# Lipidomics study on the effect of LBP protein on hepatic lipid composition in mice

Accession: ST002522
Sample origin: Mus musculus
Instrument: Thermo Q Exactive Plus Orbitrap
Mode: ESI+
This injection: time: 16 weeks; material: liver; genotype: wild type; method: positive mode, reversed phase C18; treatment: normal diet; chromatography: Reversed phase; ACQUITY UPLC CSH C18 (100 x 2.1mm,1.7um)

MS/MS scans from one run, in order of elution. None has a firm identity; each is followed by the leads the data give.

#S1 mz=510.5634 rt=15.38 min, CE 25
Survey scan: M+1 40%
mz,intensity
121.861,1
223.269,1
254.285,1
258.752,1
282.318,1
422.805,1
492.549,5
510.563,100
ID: Ion formula probably C34H72NO+. This scan alone may not settle the call.

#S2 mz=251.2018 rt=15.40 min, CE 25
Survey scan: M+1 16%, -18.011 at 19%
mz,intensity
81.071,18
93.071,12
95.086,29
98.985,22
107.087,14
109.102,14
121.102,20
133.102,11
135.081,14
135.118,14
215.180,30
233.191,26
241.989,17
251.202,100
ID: The ion is C16H27O2+. Confidence 1.00.
Peaks:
- 81.071 C6H9+ loss of C10H18O2
- 93.071 C7H9+ loss of C9H18O2
- 95.086 C7H11+ loss of C9H16O2
- 107.087 C8H11+ loss of C8H16O2
- 109.102 C8H13+ loss of C8H14O2
- 121.102 C9H13+ loss of C7H14O2
- 133.102 C10H13+ loss of C6H14O2
- 135.081 C9H11O+ loss of C7H16O
- 135.118 C10H15+ loss of C6H12O2
- 251.202 C16H27O2+ (precursor)

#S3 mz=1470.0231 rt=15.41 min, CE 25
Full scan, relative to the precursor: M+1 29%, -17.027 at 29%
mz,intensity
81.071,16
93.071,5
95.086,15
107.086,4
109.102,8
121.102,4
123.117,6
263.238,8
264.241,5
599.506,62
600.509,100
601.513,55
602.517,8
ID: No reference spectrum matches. Formula: undetermined. Low-mass fragments fit 123.117 C9H15+, 109.102 C8H13+, 95.086 C7H11+, 93.071 C7H9+, 81.071 C6H9+.
